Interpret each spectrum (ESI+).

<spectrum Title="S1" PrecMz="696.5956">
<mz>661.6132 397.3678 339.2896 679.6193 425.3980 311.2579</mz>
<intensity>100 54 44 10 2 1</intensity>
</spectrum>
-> Tentative composition C45H78NO4+. A better scan would help confirm this. It comes off at 558 s.

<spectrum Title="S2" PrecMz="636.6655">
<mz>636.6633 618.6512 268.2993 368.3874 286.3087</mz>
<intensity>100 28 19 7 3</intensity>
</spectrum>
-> Assigned ions: 618.6512 C42H84NO+, 368.3874 C24H50NO+, 286.3087 C18H40NO+, 268.2993 C18H38N+. Tentatively N-[(2S,3R)-3-hydroxyoctadecan-2-yl]tetracosanamide, CCCCCCCCCCCCCCCCCCCCCCCC(=O)NC(C)C(O)CCCCCCCCCCCCCCC or a related isomer (C42H85NO2, [M+H]+). It comes off at 561 s.
Candidates for C42H85NO2 [M+H]+, with the chance of each: 0.53 N-[(2S,3R)-3-hydroxyoctadecan-2-yl]tetracosanamide, CCCCCCCCCCCCCCCCCCCCCCCC(=O)NC(C)C(O)CCCCCCCCCCCCCCC; 0.05 N-(1-hydroxyoctadecan-2-yl)tetracosanamide, CCCCCCCCCCCCCCCCCCCCCCCC(=O)NC(CO)CCCCCCCCCCCCCCCC; 0.42 none of these

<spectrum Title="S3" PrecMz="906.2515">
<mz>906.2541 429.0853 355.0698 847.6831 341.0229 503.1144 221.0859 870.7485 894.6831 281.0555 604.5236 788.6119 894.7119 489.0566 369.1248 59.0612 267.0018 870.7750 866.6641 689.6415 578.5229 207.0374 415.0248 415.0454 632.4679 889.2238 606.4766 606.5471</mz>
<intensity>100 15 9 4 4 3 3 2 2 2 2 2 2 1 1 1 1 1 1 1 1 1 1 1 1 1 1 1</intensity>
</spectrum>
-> Reads as siloxane background ion. A better scan would help confirm this. It comes off at 563 s.

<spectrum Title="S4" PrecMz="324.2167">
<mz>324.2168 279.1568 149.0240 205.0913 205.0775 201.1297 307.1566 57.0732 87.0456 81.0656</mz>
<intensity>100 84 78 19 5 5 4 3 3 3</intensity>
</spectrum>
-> Tentative composition C18H30NO4+. A better scan would help confirm this. It comes off at 568 s.

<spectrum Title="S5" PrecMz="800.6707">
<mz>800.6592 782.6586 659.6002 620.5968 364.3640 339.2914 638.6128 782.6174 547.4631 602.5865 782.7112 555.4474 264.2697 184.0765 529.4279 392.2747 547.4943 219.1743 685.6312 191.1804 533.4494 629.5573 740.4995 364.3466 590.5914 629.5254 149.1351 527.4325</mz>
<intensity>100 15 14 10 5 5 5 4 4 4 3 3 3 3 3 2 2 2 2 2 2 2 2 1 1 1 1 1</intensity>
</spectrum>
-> Precursor loses H2O to 782.6586. Tentative composition C50H90NO6+. A better scan would help confirm this. It comes off at 569 s.

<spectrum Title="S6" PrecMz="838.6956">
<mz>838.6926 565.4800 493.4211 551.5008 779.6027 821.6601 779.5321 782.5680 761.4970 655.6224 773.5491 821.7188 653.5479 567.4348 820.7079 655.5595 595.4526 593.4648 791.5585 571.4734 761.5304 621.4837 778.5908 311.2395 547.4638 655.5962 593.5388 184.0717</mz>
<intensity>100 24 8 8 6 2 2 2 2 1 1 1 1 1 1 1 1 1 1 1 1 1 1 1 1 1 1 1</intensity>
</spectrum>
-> Peaks explained: 821.6601 C53H89O6+, 655.6224 C41H83O5+, 565.4800 C35H65O5+, 551.5008 C35H67O4+. C53H92NO6+; most likely C53H88O6 as [M+NH4]+. No structure assigned. Class: Glycerolipids. It comes off at 569 s.

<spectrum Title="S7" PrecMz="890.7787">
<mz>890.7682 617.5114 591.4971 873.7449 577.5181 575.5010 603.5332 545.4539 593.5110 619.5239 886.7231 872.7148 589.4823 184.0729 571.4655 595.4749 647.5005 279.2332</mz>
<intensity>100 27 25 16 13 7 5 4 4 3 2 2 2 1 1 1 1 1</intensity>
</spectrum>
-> Main product ions: 617.5114 C39H69O5+, 591.4971 C37H67O5+, 577.5181 C37H69O4+. Tentative composition C55H104NO7+. It comes off at 575 s.

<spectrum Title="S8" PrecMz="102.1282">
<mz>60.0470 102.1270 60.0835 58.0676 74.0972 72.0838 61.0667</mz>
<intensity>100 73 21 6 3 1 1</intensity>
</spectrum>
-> Tentative composition C6H16N+. Much of the strong signal is not assigned to this ion. It comes off at 576 s.

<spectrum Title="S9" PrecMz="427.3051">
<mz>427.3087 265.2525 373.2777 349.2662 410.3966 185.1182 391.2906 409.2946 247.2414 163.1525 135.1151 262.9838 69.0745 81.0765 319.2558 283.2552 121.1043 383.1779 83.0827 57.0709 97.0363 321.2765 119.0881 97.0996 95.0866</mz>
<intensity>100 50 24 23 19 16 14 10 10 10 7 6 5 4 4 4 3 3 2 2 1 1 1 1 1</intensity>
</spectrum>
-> Precursor loses H2O to 409.2946, C6H10O5 to 265.2525, C6H12O6 to 247.2414. No confident formula. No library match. It comes off at 579 s.

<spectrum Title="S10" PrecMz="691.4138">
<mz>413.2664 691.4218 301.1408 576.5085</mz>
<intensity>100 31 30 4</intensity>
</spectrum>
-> Tentative composition C40H60NaO8+. A better scan would help confirm this. It comes off at 579 s.

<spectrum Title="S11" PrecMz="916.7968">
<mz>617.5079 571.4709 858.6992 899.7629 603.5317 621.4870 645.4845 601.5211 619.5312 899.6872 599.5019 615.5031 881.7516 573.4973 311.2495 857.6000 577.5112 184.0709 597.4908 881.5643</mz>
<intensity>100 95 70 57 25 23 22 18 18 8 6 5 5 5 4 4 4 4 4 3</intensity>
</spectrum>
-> The ion is C57H106NO7+. A better scan would help confirm this. It comes off at 580 s.

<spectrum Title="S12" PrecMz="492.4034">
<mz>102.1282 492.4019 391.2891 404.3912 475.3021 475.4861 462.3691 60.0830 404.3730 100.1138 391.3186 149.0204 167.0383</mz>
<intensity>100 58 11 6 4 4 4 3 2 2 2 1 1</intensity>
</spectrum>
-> Tentative composition C30H54NO4+. A better scan would help confirm this. It comes off at 586 s.

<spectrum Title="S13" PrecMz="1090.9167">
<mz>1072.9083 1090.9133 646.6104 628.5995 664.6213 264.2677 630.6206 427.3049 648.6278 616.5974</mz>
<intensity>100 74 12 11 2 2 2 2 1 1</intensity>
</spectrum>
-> Precursor loses H2O to 1072.9083. Main product ions: 1072.9083 C66H122NO9+, 646.6104 C42H80NO3+. Tentatively CCCCCCC=CCCCCCCCCCC(=O)OC1C(OCC(NC(=O)C(O)CCCCCCCCCCCCCCC=CCCCCCCCC)C(O)C=CCCCCCCCCCCC)OC(CO)C(O)C1O or a related isomer (C66H123NO10, [M+H]+). It comes off at 588 s.
Candidates for C66H123NO10 [M+H]+, with the chance of each: 0.30 CCCCCCC=CCCCCCCCCCC(=O)OC1C(OCC(NC(=O)C(O)CCCCCCCCCCCCC=CCCCCCCCC)C(O)C=CCCCCCCCCCCCCC)OC(CO)C(O)C1O; 0.05 CCCCCCC=CCCCCCCCCCC(=O)OC1C(OCC(NC(=O)C(O)CCCCCCCCCCCCCCC=CCCCCCCCC)C(O)C=CCCCCCCCCCCC)OC(CO)C(O)C1O; 0.65 none of these

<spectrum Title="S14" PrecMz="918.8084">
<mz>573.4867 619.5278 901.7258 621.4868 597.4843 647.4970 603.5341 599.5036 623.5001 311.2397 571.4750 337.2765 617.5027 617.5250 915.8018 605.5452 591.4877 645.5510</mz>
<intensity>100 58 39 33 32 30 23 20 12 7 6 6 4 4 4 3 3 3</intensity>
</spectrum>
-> Main product ions: 619.5278 C39H71O5+, 573.4867 C37H65O4+. Tentative composition C57H108NO7+. It comes off at 590 s.

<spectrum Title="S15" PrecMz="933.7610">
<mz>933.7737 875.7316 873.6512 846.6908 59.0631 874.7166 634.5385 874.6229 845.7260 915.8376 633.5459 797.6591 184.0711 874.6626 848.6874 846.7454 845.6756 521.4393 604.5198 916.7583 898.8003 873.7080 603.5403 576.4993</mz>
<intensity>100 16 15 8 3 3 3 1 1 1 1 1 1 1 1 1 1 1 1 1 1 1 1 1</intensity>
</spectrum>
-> Tentative composition C59H101N2O6+. This ion alone may not settle the call. It comes off at 590 s.

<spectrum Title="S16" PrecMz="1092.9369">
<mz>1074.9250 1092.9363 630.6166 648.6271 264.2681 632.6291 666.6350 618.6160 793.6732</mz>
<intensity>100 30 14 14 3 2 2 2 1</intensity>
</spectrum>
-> Precursor loses H2O to 1074.9250. Assigned ions: 1074.9250 C66H124NO9+, 648.6271 C42H82NO3+, 630.6166 C42H80NO2+. C66H126NO10+; most likely C66H125NO10 as [M+H]+. No structure assigned. It comes off at 603 s.
Candidates for C66H125NO10 [M+H]+, with the chance of each: 0.15 CCCCCCC=CCCCCCCCCCC(=O)OC1C(OCC(NC(=O)C(O)CCCCCCCCCCCCCCCCCCCCCC)C(O)C=CCCCCCCCCCCCCC)OC(CO)C(O)C1O; 0.85 none of these

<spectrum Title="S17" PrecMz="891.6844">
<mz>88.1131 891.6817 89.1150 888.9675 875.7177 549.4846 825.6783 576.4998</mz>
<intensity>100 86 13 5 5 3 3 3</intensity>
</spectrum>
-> Tentative composition C55H96KO6+. This ion alone may not settle the call. It comes off at 605 s.

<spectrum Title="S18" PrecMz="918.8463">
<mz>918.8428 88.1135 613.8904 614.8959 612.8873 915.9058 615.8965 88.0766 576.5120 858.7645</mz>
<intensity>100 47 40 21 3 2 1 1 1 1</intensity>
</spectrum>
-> Tentative composition C58H112NO6+. A better scan would help confirm this. It comes off at 623 s.

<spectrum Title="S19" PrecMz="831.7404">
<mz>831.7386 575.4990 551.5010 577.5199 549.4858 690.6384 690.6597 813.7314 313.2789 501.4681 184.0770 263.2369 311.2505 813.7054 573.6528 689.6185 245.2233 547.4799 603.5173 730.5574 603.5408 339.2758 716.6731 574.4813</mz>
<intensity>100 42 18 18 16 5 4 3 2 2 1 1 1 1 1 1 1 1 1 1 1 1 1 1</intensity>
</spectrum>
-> Tentative composition C53H99O6+. This ion alone may not settle the call. It comes off at 624 s.

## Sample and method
Source: Mus musculus
Study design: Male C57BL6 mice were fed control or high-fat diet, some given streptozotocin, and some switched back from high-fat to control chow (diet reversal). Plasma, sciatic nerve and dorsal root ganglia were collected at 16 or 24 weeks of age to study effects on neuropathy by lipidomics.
Sample: treatment: control diet; strain: C57BL/6; material: sciatic nerve; time: 16 weeks of age
Data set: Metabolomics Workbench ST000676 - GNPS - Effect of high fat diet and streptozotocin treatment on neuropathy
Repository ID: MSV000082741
